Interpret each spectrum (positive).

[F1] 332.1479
- strong, >30%: 149.0603 [C9H9O2+ (*CCOC(=O)c1ccccc1)]
- medium, 5-30%: 149.0371, 150.0629, 105.0369, 105.0196 [C3H5O4+]
- weak, <5%: 238.0422, 165.0558 [C9H9O3+ (*OCCOC(=O)c1ccccc1)], 197.0060, 316.1278, 160.9676, 286.8942, 314.9721
Interpretation: Likely Diethylene glycol dibenzoate, O=C(OCCOCCOC(=O)c1ccccc1)c1ccccc1 (C18H18O5, [M+NH4]+). Confidence 0.83. It comes off at 0.9 min.
Candidates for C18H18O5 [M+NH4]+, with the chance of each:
  Diethylene glycol dibenzoate, O=C(OCCOCCOC(=O)c1ccccc1)c1ccccc1: 83%
  other: 17%

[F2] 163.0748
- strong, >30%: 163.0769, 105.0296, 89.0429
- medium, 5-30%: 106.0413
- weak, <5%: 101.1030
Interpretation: Tentative composition C10H11O2+. Possibly formed in the source. It comes off at 0.9 min.

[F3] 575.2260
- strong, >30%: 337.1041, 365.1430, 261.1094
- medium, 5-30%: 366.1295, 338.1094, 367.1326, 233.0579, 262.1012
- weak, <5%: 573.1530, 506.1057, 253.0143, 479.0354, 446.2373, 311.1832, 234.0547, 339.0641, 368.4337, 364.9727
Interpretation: Likely formula C31H36O9 ([M+Na]+, ion C31H36NaO9+). This scan alone may not settle the call. Confidence 0.74. It comes off at 0.9 min.

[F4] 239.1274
- strong, >30%: 163.0745 [C10H11O2+ (loss of C3H8O2)]
- medium, 5-30%: 117.0911 [C6H13O2+], 105.0366, 181.0686, 97.1047, 80.9488, 214.9240
- weak, <5%: 165.1492, 164.0710, 165.1012
Interpretation: Likely formula C13H18O4 ([M+H]+, ion C13H19O4+). Class: Benzene and substituted derivatives. This scan alone may not settle the call. Confidence 0.93. It comes off at 1.0 min.
Candidates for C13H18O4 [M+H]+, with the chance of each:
  1-(2-hydroxypropoxy)propan-2-yl benzoate, CC(O)COCC(C)OC(=O)c1ccccc1: 30%
  3-(3-hydroxypropoxy)propyl benzoate, O=C(OCCCOCCCO)c1ccccc1: 11%
  2-(2-hydroxypropoxy)propyl benzoate, CC(O)COC(C)COC(=O)c1ccccc1: 5%
  1-(1-hydroxypropan-2-yloxy)propan-2-yl benzoate, CC(CO)OCC(C)OC(=O)c1ccccc1: 5%
  2-(1-hydroxypropan-2-yloxy)propyl benzoate, CC(CO)OC(C)COC(=O)c1ccccc1: 3%
  other: 46%

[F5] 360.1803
- strong, >30%: 163.0764 [C10H11O2+]
- medium, 5-30%: 163.0536 [C13H7+], 164.0781, 163.0308, 217.0410, 105.0342 [C7H5O+], 165.0854, 292.9881, 249.0472, 162.8496
- weak, <5%: 267.0663, 317.1916, 344.1695, 165.9965, 118.1138, 163.1582, 163.8523
Interpretation: Tentatively Di(propylene glycol) dibenzoate, CC(COCC(C)OC(=O)c1ccccc1)OC(=O)c1ccccc1 or a related isomer (C20H22O5, [M+NH4]+). This scan alone may not settle the call. Confidence 0.60. It comes off at 1.0 min.
Candidates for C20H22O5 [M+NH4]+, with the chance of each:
  Di(propylene glycol) dibenzoate, CC(COCC(C)OC(=O)c1ccccc1)OC(=O)c1ccccc1: 26%
  2-(2-benzoyloxypropoxy)propyl benzoate, CC(COC(=O)c1ccccc1)OCC(C)OC(=O)c1ccccc1: 9%
  2-(1-benzoyloxypropan-2-yloxy)propyl benzoate, CC(COC(=O)c1ccccc1)OC(C)COC(=O)c1ccccc1: 8%
  3-(3-benzoyloxypropoxy)propyl benzoate, O=C(OCCCOCCCOC(=O)c1ccccc1)c1ccccc1: 6%
  other: 51%

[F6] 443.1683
- strong, >30%: 233.0817 [C13H13O4+]
- medium, 5-30%: 337.0979, 441.2864, 357.2045, 232.9872, 259.0883, 215.0253, 233.1108, 333.0810, 187.0033, 233.8784, 235.0633, 385.1494, 217.0862 [C13H13O3+]
- weak, <5%: 234.0836, 424.4928
Interpretation: Ion formula C22H28NaO8+; adduct and structure open. This scan alone may not settle the call. Confidence 0.93. It comes off at 1.0 min.

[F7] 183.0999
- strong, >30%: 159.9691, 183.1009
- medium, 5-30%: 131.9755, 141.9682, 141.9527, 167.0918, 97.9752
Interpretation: Reads as inorganic or metal-containing ion. This scan alone may not settle the call. Confidence 0.78. It comes off at 1.1 min.

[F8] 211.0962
- strong, >30%: 149.0598 [C9H9O2+ (*CCOC(=O)c1ccccc1)], 105.0348 [C7H5O+ benzoyl]
- medium, 5-30%: 105.0196 [C3H5O4+], 150.0791, 149.0238 [C8H5O3+ (loss of C3H10O)], 106.0404
- weak, <5%: 150.0587
Interpretation: Likely 2-(2-Hydroxyethoxy)ethyl benzoate, O=C(OCCOCCO)c1ccccc1 (C11H14O4, [M+H]+). Class: Benzene and substituted derivatives. Confidence 0.74. It comes off at 1.4 min.
Candidates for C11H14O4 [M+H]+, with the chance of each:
  2-(2-Hydroxyethoxy)ethyl benzoate, O=C(OCCOCCO)c1ccccc1: 74%
  other: 26%

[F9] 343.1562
- strong, >30%: 163.0755 [C10H11O2+]
- medium, 5-30%: 105.0345 [C7H5O+], 164.0736
- weak, <5%: 163.0033, 106.0133, 334.2214, 324.1615, 104.9942, 317.1728, 255.0221, 327.0302, 283.0265
Interpretation: [M+H]+ of C20H22O5; best candidate, uncertain: Di(propylene glycol) dibenzoate, CC(COCC(C)OC(=O)c1ccccc1)OC(=O)c1ccccc1. Class: Benzene and substituted derivatives. This scan alone may not settle the call. Confidence 0.57. It comes off at 1.4 min.
Candidates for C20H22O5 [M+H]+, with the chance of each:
  Di(propylene glycol) dibenzoate, CC(COCC(C)OC(=O)c1ccccc1)OC(=O)c1ccccc1: 57%
  2-(2-benzoyloxypropoxy)propyl benzoate, CC(COC(=O)c1ccccc1)OCC(C)OC(=O)c1ccccc1: 10%
  3-(3-benzoyloxypropoxy)propyl benzoate, O=C(OCCCOCCCOC(=O)c1ccccc1)c1ccccc1: 9%
  2-(1-benzoyloxypropan-2-yloxy)propyl benzoate, CC(COC(=O)c1ccccc1)OC(C)COC(=O)c1ccccc1: 8%
  other: 16%

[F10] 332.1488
- strong, >30%: 149.0606 [C9H9O2+]
- medium, 5-30%: 151.0917, 301.1765, 246.0304, 150.0654, 282.9833, 106.0353, 330.2185, 153.0204, 148.9956, 165.0447, 316.1236, 267.0512, 295.1839, 315.1283
- weak, <5%: 315.0963, 150.0458, 105.0340
Interpretation: Ion formula C18H22NO5+; adduct and structure open. This scan alone may not settle the call. Confidence 0.96. It comes off at 1.4 min.
Candidates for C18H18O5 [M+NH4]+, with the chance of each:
  Diethylene glycol dibenzoate, O=C(OCCOCCOC(=O)c1ccccc1)c1ccccc1: 30%
  other: 70%

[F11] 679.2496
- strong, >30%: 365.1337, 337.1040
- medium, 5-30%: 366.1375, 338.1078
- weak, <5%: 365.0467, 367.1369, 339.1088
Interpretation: Tentative composition C35H35N8O5S+. This scan alone may not settle the call. Confidence 0.65. It comes off at 1.5 min.
Candidates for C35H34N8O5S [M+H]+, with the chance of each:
  [C-]#[N+]C(=Cc1cc2c(s1)-c1ccc(N(C)CCOC(=O)NCc3ccc(COc4nc(N)nc5nc[nH]c45)cc3)cc1C2(C)C)C(=O)OC: 16%
  COC(=O)C(C#N)=Cc1cc2c(s1)-c1ccc(N(C)CCOC(=O)NCc3ccc(COc4nc(N)nc5nc[nH]c45)cc3)cc1C2(C)C: 7%
  other: 77%

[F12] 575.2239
- strong, >30%: 365.1320, 337.1056, 261.1100
- medium, 5-30%: 233.0794, 338.1158, 366.1249, 357.1794 [C23H26NaO2+], 265.1484, 339.0948, 234.0786
- weak, <5%: 365.6814, 384.1522, 368.2007, 396.0573, 365.0404, 262.0792, 230.8628, 311.0540
Interpretation: Likely formula C31H36O9 ([M+Na]+, ion C31H36NaO9+). This scan alone may not settle the call. Confidence 0.74. It comes off at 1.5 min.

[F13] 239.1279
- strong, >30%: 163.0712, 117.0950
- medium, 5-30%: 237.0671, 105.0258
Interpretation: Tentative composition C13H19O4+. This scan alone may not settle the call. Much of the strong signal is not assigned to this ion. It comes off at 1.5 min.

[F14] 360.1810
- strong, >30%: 163.0752 [C10H11O2+], 164.0780
- medium, 5-30%: 163.0179, 105.0327 [C7H5O+], 105.0081, 199.0559, 179.0105, 333.1926
- weak, <5%: 340.9194
Interpretation: Tentatively Di(propylene glycol) dibenzoate, CC(COCC(C)OC(=O)c1ccccc1)OC(=O)c1ccccc1 or a related isomer (C20H22O5, [M+NH4]+). This scan alone may not settle the call. Confidence 0.60. It comes off at 1.6 min.
Candidates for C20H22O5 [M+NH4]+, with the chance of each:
  Di(propylene glycol) dibenzoate, CC(COCC(C)OC(=O)c1ccccc1)OC(=O)c1ccccc1: 26%
  2-(2-benzoyloxypropoxy)propyl benzoate, CC(COC(=O)c1ccccc1)OCC(C)OC(=O)c1ccccc1: 9%
  2-(1-benzoyloxypropan-2-yloxy)propyl benzoate, CC(COC(=O)c1ccccc1)OC(C)COC(=O)c1ccccc1: 8%
  3-(3-benzoyloxypropoxy)propyl benzoate, O=C(OCCCOCCCOC(=O)c1ccccc1)c1ccccc1: 6%
  other: 51%

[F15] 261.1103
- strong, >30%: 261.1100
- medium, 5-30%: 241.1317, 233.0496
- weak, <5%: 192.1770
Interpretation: Tentative composition C13H18NaO4+. Another ion of the same compound would help confirm this. It comes off at 1.9 min.

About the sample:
Mass spectrometer: maXis
Run type: blank
Method: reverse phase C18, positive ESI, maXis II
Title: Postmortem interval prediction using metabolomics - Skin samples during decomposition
